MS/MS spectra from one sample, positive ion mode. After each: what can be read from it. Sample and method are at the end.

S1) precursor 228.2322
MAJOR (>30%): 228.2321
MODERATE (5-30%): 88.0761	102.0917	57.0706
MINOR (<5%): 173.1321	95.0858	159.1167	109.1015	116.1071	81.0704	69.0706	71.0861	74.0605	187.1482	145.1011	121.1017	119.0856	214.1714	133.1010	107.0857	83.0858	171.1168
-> Small ions: 116.1071 C6H14NO+, 102.0917 C5H12NO+, 88.0761 C4H10NO+, 83.0858 C6H11+, 74.0605 C3H8NO+, 71.0861 C5H11+. Elutes at 6.3 min.

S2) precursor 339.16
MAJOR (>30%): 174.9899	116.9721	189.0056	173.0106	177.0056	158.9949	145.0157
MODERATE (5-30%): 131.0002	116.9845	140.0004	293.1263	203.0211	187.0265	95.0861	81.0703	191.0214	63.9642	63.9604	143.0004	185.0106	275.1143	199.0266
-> Small ions: 95.0861 C7H11+, 81.0703 C6H9+. Elutes at 6.2 min.

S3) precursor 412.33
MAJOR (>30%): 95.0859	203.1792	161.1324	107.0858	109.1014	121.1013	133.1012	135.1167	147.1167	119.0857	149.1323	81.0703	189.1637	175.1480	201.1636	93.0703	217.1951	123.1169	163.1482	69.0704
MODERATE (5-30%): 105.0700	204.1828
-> Composition C28H43O2+; not identified further. The selected precursor is its M+1 isotope peak. Elutes at 6.2 min.

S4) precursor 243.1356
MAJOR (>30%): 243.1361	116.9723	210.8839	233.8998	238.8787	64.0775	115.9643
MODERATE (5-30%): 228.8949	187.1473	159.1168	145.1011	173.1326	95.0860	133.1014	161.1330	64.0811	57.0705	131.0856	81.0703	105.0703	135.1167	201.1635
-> Small ions: 173.1326 C13H17+, 161.1330 C12H17+, 131.0856 C10H11+, 105.0703 C8H9+, 95.0860 C7H11+, 81.0703 C6H9+. Elutes at 6.2 min.

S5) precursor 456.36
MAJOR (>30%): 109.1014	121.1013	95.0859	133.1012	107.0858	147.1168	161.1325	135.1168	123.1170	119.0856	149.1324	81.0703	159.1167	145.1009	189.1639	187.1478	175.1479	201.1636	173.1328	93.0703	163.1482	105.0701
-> Small ions: 173.1328 C13H17+, 163.1482 C12H19+, 161.1325 C12H17+, 119.0856 C9H11+, 109.1014 C8H13+, 107.0858 C8H11+, 105.0701 C8H9+, 95.0859 C7H11+, 93.0703 C7H9+, 81.0703 C6H9+. Elutes at 6.2 min.

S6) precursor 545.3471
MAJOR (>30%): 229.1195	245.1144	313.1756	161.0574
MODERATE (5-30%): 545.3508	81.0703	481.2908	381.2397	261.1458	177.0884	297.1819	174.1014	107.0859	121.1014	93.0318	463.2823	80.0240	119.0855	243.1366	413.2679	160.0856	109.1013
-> Small ions: 119.0855 C9H11+, 109.1013 C8H13+, 107.0859 C8H11+, 81.0703 C6H9+, 80.0240 C3H2N3+. Elutes at 6.2 min.

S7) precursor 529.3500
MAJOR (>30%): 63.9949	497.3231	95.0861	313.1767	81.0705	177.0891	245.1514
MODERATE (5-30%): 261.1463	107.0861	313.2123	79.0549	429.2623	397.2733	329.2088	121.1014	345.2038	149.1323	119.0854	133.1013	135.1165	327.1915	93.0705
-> Small ions: 119.0854 C9H11+, 107.0861 C8H11+, 95.0861 C7H11+, 93.0705 C7H9+, 81.0705 C6H9+, 79.0549 C6H7+. Elutes at 6.1 min.

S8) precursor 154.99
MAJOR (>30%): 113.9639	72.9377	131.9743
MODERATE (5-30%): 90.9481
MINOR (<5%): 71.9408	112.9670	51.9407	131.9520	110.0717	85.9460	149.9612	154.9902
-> Reads as inorganic or metal-containing ion. Elutes at 6.2 min.

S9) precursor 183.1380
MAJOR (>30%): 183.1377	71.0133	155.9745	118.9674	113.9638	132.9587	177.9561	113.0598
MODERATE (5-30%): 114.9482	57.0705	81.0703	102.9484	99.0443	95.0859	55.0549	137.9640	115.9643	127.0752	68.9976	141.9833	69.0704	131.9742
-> Small ions: 127.0752 C7H11O2+, 113.0598 C6H9O2+, 99.0443 C5H7O2+, 95.0859 C7H11+, 81.0703 C6H9+, 71.0133 C3H3O2+, 69.0704 C5H9+, 57.0705 C4H9+. Elutes at 6.3 min.

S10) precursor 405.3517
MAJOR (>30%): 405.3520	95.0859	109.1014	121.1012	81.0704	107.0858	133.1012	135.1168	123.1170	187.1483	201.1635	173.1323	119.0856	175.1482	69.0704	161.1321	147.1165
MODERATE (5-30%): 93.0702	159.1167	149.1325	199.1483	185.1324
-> Small ions: 173.1323 C13H17+, 119.0856 C9H11+, 109.1014 C8H13+, 107.0858 C8H11+, 95.0859 C7H11+, 93.0702 C7H9+, 81.0704 C6H9+, 69.0704 C5H9+. Elutes at 6.3 min.

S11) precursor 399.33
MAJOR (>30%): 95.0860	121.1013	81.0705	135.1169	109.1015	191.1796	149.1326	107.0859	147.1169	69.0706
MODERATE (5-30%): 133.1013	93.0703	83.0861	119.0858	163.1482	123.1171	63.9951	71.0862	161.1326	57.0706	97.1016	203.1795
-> Small ions: 163.1482 C12H19+, 161.1326 C12H17+, 119.0858 C9H11+, 109.1015 C8H13+, 107.0859 C8H11+, 97.1016 C7H13+, 95.0860 C7H11+, 93.0703 C7H9+, 83.0861 C6H11+, 81.0705 C6H9+. Elutes at 6.3 min.

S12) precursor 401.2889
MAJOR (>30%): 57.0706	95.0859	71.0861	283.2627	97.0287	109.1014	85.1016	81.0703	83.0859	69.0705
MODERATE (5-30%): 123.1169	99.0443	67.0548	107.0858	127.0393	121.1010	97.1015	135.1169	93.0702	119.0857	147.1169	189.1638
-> Small ions: 127.0393 C6H7O3+, 119.0857 C9H11+, 109.1014 C8H13+, 107.0858 C8H11+, 99.0443 C5H7O2+, 97.1015 C7H13+, 97.0287 C5H5O2+, 95.0859 C7H11+, 93.0702 C7H9+, 85.1016 C6H13+, 83.0859 C6H11+, 81.0703 C6H9+, 71.0861 C5H11+, 69.0705 C5H9+, 67.0548 C5H7+. Elutes at 6.3 min.

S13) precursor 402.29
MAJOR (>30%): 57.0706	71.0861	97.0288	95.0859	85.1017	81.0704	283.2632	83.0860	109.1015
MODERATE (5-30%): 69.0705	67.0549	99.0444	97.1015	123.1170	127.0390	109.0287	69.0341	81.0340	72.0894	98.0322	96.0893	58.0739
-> Small ions: 127.0390 C6H7O3+, 109.1015 C8H13+, 109.0287 C6H5O2+, 99.0444 C5H7O2+, 97.1015 C7H13+, 97.0288 C5H5O2+, 95.0859 C7H11+, 85.1017 C6H13+, 83.0860 C6H11+, 81.0704 C6H9+, 81.0340 C5H5O+, 71.0861 C5H11+, 69.0705 C5H9+, 69.0341 C4H5O+, 67.0549 C5H7+. Elutes at 6.3 min.

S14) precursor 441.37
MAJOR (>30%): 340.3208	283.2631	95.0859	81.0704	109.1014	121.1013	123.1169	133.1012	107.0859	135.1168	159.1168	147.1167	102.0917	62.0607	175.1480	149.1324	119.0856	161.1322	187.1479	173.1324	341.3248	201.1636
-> Small ions: 173.1324 C13H17+, 161.1322 C12H17+, 119.0856 C9H11+, 109.1014 C8H13+, 107.0859 C8H11+, 102.0917 C5H12NO+, 95.0859 C7H11+, 81.0704 C6H9+. Elutes at 6.3 min.

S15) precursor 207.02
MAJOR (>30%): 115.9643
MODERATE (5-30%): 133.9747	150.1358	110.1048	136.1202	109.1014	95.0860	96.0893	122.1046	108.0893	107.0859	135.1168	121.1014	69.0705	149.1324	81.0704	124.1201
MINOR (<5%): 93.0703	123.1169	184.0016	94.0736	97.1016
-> Unknown. Elutes at 6.1 min.

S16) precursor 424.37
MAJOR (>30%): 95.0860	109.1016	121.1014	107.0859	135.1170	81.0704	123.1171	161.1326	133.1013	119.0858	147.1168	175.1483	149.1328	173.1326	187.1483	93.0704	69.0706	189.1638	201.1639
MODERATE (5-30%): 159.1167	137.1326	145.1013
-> Small ions: 173.1326 C13H17+, 161.1326 C12H17+, 137.1326 C10H17+, 119.0858 C9H11+, 109.1016 C8H13+, 107.0859 C8H11+, 95.0860 C7H11+, 93.0704 C7H9+, 81.0704 C6H9+. Elutes at 6.3 min.

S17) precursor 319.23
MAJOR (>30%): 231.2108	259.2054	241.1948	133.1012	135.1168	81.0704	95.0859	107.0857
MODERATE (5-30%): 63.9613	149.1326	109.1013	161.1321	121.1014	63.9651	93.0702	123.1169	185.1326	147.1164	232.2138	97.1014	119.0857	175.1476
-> Small ions: 119.0857 C9H11+, 109.1013 C8H13+, 107.0857 C8H11+, 97.1014 C7H13+, 95.0859 C7H11+, 93.0702 C7H9+, 81.0704 C6H9+. Elutes at 6.2 min.

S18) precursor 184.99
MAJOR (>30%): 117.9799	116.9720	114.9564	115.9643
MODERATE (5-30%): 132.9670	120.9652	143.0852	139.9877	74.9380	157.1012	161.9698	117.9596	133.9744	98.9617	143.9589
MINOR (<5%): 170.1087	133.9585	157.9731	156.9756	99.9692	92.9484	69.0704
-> Reads as inorganic or metal-containing ion. Elutes at 6.3 min.

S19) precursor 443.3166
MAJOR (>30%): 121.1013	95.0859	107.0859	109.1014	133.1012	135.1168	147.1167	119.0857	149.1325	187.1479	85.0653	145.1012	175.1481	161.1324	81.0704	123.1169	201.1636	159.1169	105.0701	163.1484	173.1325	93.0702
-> Small ions: 173.1325 C13H17+, 163.1484 C12H19+, 161.1324 C12H17+, 119.0857 C9H11+, 109.1014 C8H13+, 107.0859 C8H11+, 105.0701 C8H9+, 95.0859 C7H11+, 93.0702 C7H9+, 85.0653 C5H9O+, 81.0704 C6H9+. Elutes at 6.2 min.

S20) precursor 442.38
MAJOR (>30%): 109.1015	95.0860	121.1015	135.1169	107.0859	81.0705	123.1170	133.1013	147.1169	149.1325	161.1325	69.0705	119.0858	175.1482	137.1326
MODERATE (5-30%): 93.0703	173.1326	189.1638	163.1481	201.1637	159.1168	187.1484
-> Small ions: 173.1326 C13H17+, 163.1481 C12H19+, 161.1325 C12H17+, 137.1326 C10H17+, 119.0858 C9H11+, 109.1015 C8H13+, 107.0859 C8H11+, 95.0860 C7H11+, 93.0703 C7H9+, 81.0705 C6H9+, 69.0705 C5H9+. Elutes at 6.3 min.

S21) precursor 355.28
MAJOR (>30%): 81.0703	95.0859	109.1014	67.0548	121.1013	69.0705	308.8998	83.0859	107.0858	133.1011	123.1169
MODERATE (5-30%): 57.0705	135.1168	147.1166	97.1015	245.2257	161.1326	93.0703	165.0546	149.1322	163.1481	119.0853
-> Small ions: 119.0853 C9H11+, 109.1014 C8H13+, 107.0858 C8H11+, 97.1015 C7H13+, 95.0859 C7H11+, 93.0703 C7H9+, 83.0859 C6H11+, 81.0703 C6H9+, 69.0705 C5H9+, 67.0548 C5H7+. Elutes at 6.2 min.

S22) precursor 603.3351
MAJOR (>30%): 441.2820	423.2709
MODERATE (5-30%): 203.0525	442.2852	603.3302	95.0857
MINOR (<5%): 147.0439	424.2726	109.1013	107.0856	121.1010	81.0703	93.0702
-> Small ions: 95.0857 C7H11+. Elutes at 6.3 min.

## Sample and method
Organism: Euphorbiaceae
Instrument: Q-Exactive Plus
Preparation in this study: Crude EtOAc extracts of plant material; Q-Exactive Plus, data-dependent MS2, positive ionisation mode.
Method: Q-Exactive Plus, ddMS2, positive mode
Setting: New Caledonia
Material: plant crude extract
Extract: ethyl acetate
Study: New Caledonian Euphorbiaceae part1
